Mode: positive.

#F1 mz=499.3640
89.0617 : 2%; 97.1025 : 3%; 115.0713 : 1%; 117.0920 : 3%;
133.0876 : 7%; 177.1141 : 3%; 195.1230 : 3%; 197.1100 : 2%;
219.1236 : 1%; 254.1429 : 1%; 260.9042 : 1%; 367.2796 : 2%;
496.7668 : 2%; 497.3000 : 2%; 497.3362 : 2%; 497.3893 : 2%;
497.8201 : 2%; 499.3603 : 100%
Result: Small ions: 97.1025 C7H13+, 89.0617 C4H9O2+. It comes off at 389 s.

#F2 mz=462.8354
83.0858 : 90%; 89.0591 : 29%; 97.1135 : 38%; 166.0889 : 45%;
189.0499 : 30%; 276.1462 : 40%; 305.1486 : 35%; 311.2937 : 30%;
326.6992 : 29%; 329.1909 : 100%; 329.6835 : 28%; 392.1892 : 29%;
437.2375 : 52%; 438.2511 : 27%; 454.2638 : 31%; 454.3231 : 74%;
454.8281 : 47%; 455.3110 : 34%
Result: Small ions: 89.0591 C4H9O2+, 83.0858 C6H11+. It comes off at 473 s.

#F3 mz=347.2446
103.0436 : 16%; 107.0840 : 14% "C8H11+"; 111.0435 : 66% "C6H7O2+"; 123.1180 : 16% "C9H15+";
129.0559 : 100% "C6H9O3+"; 147.0656 : 85% "C6H11O4+"; 165.0776 : 14% "C6H13O5+"; 183.1751 : 56% "C12H23O+";
183.2307 : 18%; 201.1925 : 15%; 247.1578 : 17%; 287.2755 : 15%;
311.2160 : 33%; 329.2302 : 83% "C18H33O5+ (H2O lost)"; 330.2402 : 38%; 331.9203 : 14%;
336.8798 : 18%; 347.2440 : 94% "precursor"
Result: Ion C18H35O6+, likely [M+H]+ of C18H34O6; structure open. Likely class: Fatty Acyls. It comes off at 341 s.
Chance of each structure for C18H34O6 [M+H]+: 46% Sorbitan monolaurate, CCCCCCCCCCCC(=O)OCC(O)C1OCC(O)C1O | 5% CCCCCCCCCCCC(=O)OC(CO)C1OCC(O)C1O | 49% none of these

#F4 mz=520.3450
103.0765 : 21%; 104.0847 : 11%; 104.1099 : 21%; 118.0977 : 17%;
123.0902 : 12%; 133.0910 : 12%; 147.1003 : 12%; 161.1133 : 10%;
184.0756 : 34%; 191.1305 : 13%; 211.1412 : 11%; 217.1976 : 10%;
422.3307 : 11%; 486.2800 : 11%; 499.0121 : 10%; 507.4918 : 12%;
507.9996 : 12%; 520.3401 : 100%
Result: Ion formula probably C26H51NO7P+. A better scan would help confirm this. It comes off at 343 s.

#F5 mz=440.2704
95.0853 : 18% "C7H11+"; 97.1040 : 22%; 99.0062 : 27% "C4H3O3+"; 113.1310 : 81% "C8H17+";
113.1533 : 14%; 174.0720 : 22%; 189.0471 : 15%; 198.9919 : 100% "C4H7O7S+";
218.0056 : 17%; 264.1980 : 14% "C13H30NO2S+"; 297.8883 : 17%; 311.1101 : 31%;
313.8704 : 18%; 404.1736 : 22%; 420.3539 : 45%; 421.3459 : 16%;
424.1849 : 15%; 438.2300 : 16%
Result: Ion formula probably C20H42NO7S+. Another ion of the same compound would help confirm this. It comes off at 375 s.

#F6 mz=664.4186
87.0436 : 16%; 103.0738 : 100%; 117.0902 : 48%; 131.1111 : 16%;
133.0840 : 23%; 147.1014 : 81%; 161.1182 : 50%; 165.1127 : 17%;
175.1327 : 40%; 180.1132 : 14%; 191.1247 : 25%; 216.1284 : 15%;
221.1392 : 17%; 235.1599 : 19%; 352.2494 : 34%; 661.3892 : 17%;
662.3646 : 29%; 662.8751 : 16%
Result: Small ions: 87.0436 C4H7O2+. It comes off at 285 s.

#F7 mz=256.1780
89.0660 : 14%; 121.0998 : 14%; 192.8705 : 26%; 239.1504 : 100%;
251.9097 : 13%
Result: Mass differences fit NH3 to 239.1504. It comes off at 537 s.

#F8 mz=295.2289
93.0715 : 10% "C7H9+"; 95.0868 : 13% "C7H11+"; 105.0699 : 10% "C8H9+"; 135.1136 : 9%;
151.1097 : 19%; 161.1330 : 7% "C12H17+"; 180.1066 : 7%; 199.1486 : 7% "C15H19+ (C3H12O3 lost)";
225.0825 : 13%; 231.2107 : 8% "C17H27+ (CH2O2 + H2O lost)"; 241.1885 : 18%; 242.1969 : 9%;
249.2335 : 9%; 261.2148 : 13%; 261.9089 : 12%; 277.2166 : 100% "C18H29O2+ (H2O lost)";
278.2210 : 13%; 295.2268 : 31% "precursor"
Result: Ion C18H31O3+, likely [M+H]+ of C18H30O3; structure open. It comes off at 369 s.

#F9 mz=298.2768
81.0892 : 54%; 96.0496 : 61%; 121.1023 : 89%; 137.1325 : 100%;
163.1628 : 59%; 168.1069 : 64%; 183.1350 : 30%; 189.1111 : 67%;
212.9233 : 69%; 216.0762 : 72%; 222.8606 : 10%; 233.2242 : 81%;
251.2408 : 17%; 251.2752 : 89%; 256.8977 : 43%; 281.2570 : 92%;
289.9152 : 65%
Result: Ion formula probably C18H36NO2+. A better scan would help confirm this. It comes off at 383 s.

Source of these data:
Sample origin: Homo sapiens
Acquired on: maXis
Study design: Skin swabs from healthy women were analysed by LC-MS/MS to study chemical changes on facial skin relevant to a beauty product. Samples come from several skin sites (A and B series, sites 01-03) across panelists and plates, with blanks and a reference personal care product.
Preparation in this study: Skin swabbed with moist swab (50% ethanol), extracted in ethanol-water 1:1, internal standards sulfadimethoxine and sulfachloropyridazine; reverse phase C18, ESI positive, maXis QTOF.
This injection: extract: ethanol-water 1:1; method: C18 reverse phase, ESI positive, maXis; material: facial skin swab; clinical group: healthy
Dataset: Shiseido skin samples
Repository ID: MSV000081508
